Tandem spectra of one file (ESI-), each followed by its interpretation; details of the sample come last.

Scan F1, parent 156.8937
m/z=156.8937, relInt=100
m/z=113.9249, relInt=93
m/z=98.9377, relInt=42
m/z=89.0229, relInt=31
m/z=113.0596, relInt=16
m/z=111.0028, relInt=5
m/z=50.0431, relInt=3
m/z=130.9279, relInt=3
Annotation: Likely inorganic or metal-containing ion. Estimated probability 0.80. The spectrum may be mixed. tR 25.9 min. Energy setting: 21.5.

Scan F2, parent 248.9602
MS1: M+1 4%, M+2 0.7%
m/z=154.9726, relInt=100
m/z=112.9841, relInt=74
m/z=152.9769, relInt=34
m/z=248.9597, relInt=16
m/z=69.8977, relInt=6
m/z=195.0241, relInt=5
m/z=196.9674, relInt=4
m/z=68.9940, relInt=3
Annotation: Likely inorganic or metal-containing ion. Estimated probability 0.80. tR 25.9 min. Energy setting: 21.5.

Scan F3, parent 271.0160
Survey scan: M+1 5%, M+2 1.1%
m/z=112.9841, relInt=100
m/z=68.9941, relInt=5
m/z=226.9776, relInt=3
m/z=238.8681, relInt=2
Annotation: Likely inorganic or metal-containing ion. Estimated probability 0.80. tR 25.9 min. Energy setting: 21.5.

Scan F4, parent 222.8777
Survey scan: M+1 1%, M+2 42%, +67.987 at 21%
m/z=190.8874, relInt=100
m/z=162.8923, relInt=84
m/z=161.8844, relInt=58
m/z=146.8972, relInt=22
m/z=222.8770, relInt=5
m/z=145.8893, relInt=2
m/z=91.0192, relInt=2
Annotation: Likely inorganic or metal-containing ion. Estimated probability 0.80. tR 25.9 min. Energy setting: 21.5.

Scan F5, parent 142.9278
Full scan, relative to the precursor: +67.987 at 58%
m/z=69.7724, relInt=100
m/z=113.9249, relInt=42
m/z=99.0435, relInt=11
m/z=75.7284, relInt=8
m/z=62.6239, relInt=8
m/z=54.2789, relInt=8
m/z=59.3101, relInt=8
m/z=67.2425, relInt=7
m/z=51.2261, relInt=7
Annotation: Likely inorganic or metal-containing ion. A better scan would help confirm this. Estimated probability 0.78. tR 25.9 min. Energy setting: 21.5.

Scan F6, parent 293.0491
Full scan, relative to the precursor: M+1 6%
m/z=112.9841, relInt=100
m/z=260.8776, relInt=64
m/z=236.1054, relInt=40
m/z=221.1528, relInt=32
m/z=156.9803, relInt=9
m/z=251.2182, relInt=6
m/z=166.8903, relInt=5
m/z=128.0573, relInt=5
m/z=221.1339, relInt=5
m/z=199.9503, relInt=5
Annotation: Likely inorganic or metal-containing ion. Estimated probability 0.80. tR 25.9 min. Energy setting: 21.5.

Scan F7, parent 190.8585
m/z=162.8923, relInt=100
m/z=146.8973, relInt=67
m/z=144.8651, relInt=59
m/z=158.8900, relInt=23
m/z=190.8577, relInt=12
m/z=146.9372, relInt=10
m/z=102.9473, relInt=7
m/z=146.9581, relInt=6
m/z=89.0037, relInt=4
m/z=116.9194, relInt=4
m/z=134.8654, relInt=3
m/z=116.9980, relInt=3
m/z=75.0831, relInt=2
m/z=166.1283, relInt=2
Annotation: Likely inorganic or metal-containing ion. Estimated probability 0.80. The spectrum may be mixed. tR 25.9 min. Energy setting: 21.5.

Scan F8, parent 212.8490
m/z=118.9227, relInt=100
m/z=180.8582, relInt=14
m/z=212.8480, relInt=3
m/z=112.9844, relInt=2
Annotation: Likely inorganic or metal-containing ion. Estimated probability 0.80. The spectrum may be mixed. tR 25.9 min. Energy setting: 21.5.

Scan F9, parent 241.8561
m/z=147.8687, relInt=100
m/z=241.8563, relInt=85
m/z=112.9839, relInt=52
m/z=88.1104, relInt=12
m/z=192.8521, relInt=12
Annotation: Likely inorganic or metal-containing ion. Estimated probability 0.65. tR 25.9 min. Energy setting: 21.5.

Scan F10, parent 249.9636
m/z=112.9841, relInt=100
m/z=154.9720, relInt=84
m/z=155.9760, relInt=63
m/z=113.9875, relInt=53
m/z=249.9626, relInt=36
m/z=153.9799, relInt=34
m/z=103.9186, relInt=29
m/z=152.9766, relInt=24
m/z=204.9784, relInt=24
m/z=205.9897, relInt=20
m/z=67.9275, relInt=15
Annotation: Likely inorganic or metal-containing ion. Estimated probability 0.80. The spectrum may be mixed. tR 25.9 min. Energy setting: 21.5.

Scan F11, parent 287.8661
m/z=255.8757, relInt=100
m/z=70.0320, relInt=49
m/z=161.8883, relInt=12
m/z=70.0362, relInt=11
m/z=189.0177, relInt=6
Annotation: Likely inorganic or metal-containing ion. A better scan would help confirm this. Estimated probability 0.78. tR 25.9 min. Energy setting: 21.5.

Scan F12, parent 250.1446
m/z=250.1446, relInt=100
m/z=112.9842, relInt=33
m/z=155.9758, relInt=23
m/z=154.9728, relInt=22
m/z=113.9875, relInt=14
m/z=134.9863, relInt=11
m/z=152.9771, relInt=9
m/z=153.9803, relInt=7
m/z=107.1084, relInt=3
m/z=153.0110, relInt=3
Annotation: Likely inorganic or metal-containing ion. Estimated probability 0.80. The spectrum may be mixed. tR 25.9 min. Energy setting: 21.5.

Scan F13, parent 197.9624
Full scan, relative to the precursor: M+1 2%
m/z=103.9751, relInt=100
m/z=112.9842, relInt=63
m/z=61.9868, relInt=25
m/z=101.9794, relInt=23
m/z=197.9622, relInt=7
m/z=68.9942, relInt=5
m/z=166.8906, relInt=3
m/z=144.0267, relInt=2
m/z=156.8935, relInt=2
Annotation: Likely inorganic or metal-containing ion. Estimated probability 0.80. tR 25.9 min. Energy setting: 21.5.

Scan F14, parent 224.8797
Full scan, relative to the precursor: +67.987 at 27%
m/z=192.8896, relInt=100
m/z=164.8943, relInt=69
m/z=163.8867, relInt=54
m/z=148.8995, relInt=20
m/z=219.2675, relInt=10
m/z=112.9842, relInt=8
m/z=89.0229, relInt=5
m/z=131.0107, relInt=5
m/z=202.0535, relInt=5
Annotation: Likely inorganic or metal-containing ion. Estimated probability 0.80. tR 25.9 min. Energy setting: 21.5.

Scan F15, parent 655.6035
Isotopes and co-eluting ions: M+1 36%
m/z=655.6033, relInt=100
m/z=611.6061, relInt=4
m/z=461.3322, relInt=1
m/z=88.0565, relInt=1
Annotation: Likely inorganic or metal-containing ion. A better scan would help confirm this. Estimated probability 0.78. tR 26.0 min. Energy setting: 21.5.

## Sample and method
Organism: Solanum lycopersicum
Instrument: Thermo Q Exactive Plus Orbitrap
Method: C30 reversed phase, negative mode
Strain: Moneymaker
Extract: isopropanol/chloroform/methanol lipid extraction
Material: roots
Treatment: control (no waterlogging)
Sample: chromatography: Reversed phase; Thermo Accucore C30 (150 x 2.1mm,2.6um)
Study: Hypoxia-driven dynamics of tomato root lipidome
